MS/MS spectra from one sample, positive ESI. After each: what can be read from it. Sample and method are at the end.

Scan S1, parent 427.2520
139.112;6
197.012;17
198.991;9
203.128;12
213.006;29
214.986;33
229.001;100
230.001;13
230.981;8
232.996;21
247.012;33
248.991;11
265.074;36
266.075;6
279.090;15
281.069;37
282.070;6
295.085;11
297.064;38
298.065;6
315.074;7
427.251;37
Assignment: Small ions: 139.112 C9H15O+. Formula: undetermined. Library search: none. Retention 7.7 min.

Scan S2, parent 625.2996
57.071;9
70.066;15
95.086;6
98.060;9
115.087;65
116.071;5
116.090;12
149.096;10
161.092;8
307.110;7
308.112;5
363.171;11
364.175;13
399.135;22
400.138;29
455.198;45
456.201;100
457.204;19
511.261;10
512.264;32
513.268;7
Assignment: Small ions: 161.092 C6H13N2O3+, 115.087 C5H11N2O+, 98.060 C5H8NO+, 95.086 C7H11+, 70.066 C4H8N+. Commonly read as 70.066 (proline immonium), though other structures fit. Formula: undetermined. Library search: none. Retention 7.7 min.

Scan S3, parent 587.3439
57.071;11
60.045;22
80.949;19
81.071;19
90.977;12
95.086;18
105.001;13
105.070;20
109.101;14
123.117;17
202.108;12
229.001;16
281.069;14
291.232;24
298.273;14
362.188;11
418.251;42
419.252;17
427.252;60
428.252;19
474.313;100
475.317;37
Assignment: Small ions: 109.101 C8H13+, 105.070 C8H9+, 95.086 C7H11+, 81.071 C6H9+. Formula candidates: C31H47N4O7+, score 0.09. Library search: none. Retention 7.7 min.

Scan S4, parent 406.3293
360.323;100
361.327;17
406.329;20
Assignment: The ion is C23H45NNaO3+. Another ion of the same compound would help confirm this. Retention 7.7 min.

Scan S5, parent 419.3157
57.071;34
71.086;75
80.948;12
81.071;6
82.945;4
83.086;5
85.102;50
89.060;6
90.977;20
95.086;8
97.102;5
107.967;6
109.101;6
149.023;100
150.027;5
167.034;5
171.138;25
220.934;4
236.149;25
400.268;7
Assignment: Formula candidates: C26H43O4+, score 0.62. Under C26H43O4+: main product ions: 171.138 C10H19O2+, 167.034 C8H7O4+, 149.023 C8H5O3+, 109.101 C8H13+, 97.102 C7H13+, 95.086 C7H11+, 85.102 C6H13+, 83.086 C6H11+, 81.071 C6H9+, 71.086 C5H11+, 57.071 C4H9+. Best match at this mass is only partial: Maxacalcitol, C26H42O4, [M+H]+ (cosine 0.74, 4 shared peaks). Retention 7.7 min.

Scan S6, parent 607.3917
55.030;7
57.071;5 <C4H9+>
89.060;5
310.309;4
324.289;4
327.077;7
383.140;36
384.144;6
439.203;96 <C26H32O4P+>
440.206;17
495.266;100 <C30H40O4P+>
496.269;23
Assignment: C38H56O4P+; most likely C38H55O4P as [M+H]+. No structure assigned. Retention 7.7 min.
Chance of each structure for C38H55O4P [M+H]+: CC(C)(C)c1ccc(OP(=O)(Oc2ccc(C(C)(C)C)cc2C(C)(C)C)Oc2ccc(C(C)(C)C)cc2C(C)(C)C)cc1 (in silico) (0.20) | not listed (0.80)

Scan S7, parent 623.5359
70.066;23 <C4H8N+>
115.087;100 <C5H11N2O+>
116.071;8 <C5H10NO2+>
333.290;5
351.301;7 <C21H39N2O2+>
352.282;4
363.172;5
369.311;5
399.136;12
455.198;32
456.201;6
511.261;10
Assignment: C37H71N2O5+; most likely C37H70N2O5 as [M+H]+. No structure assigned. Retention 7.7 min.
Chance of each structure for C37H70N2O5 [M+H]+: CCCCCCC=CCCCCCCCC(=O)OC(CCCCCCCC)CCCCCCC(=O)NC(CCCN)C(=O)O (0.18) | CCCCCCC=CCCCCCCCC(=O)OC(CCCCCCCCCCCCC)CC(=O)NC(CCCN)C(=O)O (in silico) (0.06) | not listed (0.76)

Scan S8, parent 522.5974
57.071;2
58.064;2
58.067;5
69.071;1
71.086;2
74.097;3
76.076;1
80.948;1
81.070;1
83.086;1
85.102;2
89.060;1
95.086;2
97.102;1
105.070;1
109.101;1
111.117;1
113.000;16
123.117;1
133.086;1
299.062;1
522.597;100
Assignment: Small ions: 111.117 C8H15+, 109.101 C8H13+, 105.070 C8H9+, 97.102 C7H13+, 95.086 C7H11+, 89.060 C4H9O2+, 85.102 C6H13+, 83.086 C6H11+, 81.070 C6H9+, 76.076 C3H10NO+, 74.097 C4H12N+, 71.086 C5H11+, 69.071 C5H9+, 57.071 C4H9+. Formula: undetermined. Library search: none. Retention 7.7 min.

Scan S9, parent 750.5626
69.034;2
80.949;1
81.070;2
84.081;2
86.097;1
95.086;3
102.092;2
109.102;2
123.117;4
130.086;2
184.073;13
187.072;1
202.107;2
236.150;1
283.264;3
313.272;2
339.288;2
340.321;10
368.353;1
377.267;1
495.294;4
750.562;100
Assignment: Small ions: 130.086 C6H12NO2+, 109.102 C8H13+, 102.092 C5H12NO+, 95.086 C7H11+, 86.097 C5H12N+, 84.081 C5H10N+, 81.070 C6H9+, 69.034 C4H5O+. Formula: undetermined. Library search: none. Retention 7.8 min.

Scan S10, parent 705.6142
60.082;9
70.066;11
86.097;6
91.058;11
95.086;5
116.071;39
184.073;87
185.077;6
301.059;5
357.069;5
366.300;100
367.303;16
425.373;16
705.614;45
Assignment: Small ions: 116.071 C5H10NO2+, 95.086 C7H11+, 86.097 C5H12N+, 70.066 C4H8N+, 60.082 C3H10N+. Formula: undetermined. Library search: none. Retention 7.8 min.

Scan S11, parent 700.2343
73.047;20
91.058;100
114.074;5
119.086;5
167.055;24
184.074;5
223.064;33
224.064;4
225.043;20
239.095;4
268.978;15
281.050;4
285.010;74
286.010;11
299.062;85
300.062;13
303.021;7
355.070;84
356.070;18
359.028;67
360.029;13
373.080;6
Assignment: Reads as siloxane background ion. Retention 7.8 min.

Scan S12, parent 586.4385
362.188;9 <C20H29NO3P+>
418.250;42 <C24H37NO3P+>
419.253;7
474.313;100 <C28H45NO3P+>
475.316;22
530.376;7 <C32H53NO3P+ loss of C4H8>
Assignment: C36H61NO3P+; most likely C36H60NO3P as [M+H]+. No structure assigned. Retention 7.8 min.
Chance of each structure for C36H60NO3P [M+H]+: CCCCN(CCCC)P(=O)(Oc1ccc(C(C)(C)C)cc1C(C)(C)C)Oc1ccc(C(C)(C)C)cc1C(C)(C)C (in silico) (0.11) | CC(C)(C)c1cc(C(C)(C)C)c(OP(N)(=O)Oc2c(C(C)(C)C)cc(C(C)(C)C)cc2C(C)(C)C)c(C(C)(C)C)c1 (in silico) (0.03) | not listed (0.86)

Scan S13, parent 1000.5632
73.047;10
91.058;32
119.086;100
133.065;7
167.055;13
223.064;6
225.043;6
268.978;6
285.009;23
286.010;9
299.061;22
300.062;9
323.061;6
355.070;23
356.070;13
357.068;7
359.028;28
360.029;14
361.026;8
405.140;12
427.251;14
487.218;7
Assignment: Small ions: 119.086 C9H11+. Formula: undetermined. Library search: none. Retention 7.8 min.

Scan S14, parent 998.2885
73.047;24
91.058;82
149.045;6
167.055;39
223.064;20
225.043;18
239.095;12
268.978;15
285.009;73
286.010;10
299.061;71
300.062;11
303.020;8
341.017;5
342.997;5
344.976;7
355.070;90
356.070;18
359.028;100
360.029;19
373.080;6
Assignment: Reads as siloxane background ion. Retention 7.8 min.

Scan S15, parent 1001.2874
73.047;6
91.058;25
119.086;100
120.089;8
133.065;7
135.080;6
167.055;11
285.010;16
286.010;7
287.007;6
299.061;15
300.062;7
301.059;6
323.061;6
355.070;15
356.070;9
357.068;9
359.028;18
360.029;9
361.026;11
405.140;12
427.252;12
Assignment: Small ions: 135.080 C9H11O+, 119.086 C9H11+. Formula: undetermined. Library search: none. Retention 7.8 min.

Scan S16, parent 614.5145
67.055;15 <C5H7+>
69.071;27 <C5H9+>
81.070;94 <C6H9+>
83.086;17 <C6H11+>
93.070;26 <C7H9+>
95.086;100 <C7H11+>
97.102;13 <C7H13+>
105.070;13 <C8H9+>
107.086;52 <C8H11+>
109.101;61 <C8H13+>
119.086;22 <C9H11+>
121.101;55
123.117;38
133.101;23 <C10H13+>
135.117;40 <C10H15+>
137.132;24 <C10H17+>
147.117;25 <C11H15+>
149.133;42 <C11H17+>
159.117;13 <C12H15+>
161.132;24 <C12H17+>
163.148;18 <C12H19+>
306.279;41
Assignment: Best ion formula, uncertain: C39H68NO4+. Another ion of the same compound would help confirm this. Retention 7.8 min.

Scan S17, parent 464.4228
57.071;8 <C4H9+>
69.071;6 <C5H9+>
71.086;8 <C5H11+>
80.948;5
81.070;9 <C6H9+>
83.086;8 <C6H11+>
85.102;8 <C6H13+>
91.055;100 <C7H7+>
92.058;5
95.086;13 <C7H11+>
97.102;11 <C7H13+>
98.105;4
106.065;14
109.101;11 <C8H13+>
111.117;6 <C8H15+>
113.000;10
120.081;27
121.101;5
123.117;7
181.101;45
182.105;6
Assignment: C26H59NO3P+; most likely C26H55O3P as [M+NH4]+. No structure assigned. Another ion of the same compound would help confirm this. Retention 7.8 min.

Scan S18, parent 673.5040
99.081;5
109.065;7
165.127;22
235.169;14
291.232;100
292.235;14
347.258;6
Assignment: The ion is C41H69O7+. Retention 7.8 min.

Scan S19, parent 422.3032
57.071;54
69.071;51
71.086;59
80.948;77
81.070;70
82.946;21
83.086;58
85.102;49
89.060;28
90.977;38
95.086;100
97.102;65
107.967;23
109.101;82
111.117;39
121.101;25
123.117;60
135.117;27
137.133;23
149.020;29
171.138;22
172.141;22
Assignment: Small ions: 137.133 C10H17+, 135.117 C10H15+, 111.117 C8H15+, 109.101 C8H13+, 97.102 C7H13+, 95.086 C7H11+, 89.060 C4H9O2+, 85.102 C6H13+, 83.086 C6H11+, 81.070 C6H9+, 71.086 C5H11+, 69.071 C5H9+. Commonly read as 89.060 (polyethylene glycol unit), though other structures fit. Formula: undetermined. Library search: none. Retention 7.8 min.

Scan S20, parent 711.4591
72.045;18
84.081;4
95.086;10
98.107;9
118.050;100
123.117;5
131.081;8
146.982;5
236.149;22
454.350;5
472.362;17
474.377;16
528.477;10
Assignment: Best ion formula, uncertain: C41H68KO7+. Another ion of the same compound would help confirm this. Some main peaks are unassigned, so the spectrum may be mixed. Retention 7.8 min.

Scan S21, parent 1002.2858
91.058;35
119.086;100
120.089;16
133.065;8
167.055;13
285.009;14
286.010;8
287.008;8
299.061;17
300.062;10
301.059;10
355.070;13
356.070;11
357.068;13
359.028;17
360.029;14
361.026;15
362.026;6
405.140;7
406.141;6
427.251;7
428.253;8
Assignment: Small ions: 119.086 C9H11+. Formula: undetermined. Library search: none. Retention 7.8 min.

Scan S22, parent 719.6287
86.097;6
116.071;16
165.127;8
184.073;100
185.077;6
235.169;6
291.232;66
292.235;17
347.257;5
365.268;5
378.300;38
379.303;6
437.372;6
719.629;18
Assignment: Small ions: 116.071 C5H10NO2+, 86.097 C5H12N+. Formula: undetermined. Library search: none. Retention 7.8 min.

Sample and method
Source: Mus musculus
Mass spectrometer: Q Exactive Plus
This injection: dose: 0; strain: Neuro-2a; treatment: untreated control; material: cells
Dataset: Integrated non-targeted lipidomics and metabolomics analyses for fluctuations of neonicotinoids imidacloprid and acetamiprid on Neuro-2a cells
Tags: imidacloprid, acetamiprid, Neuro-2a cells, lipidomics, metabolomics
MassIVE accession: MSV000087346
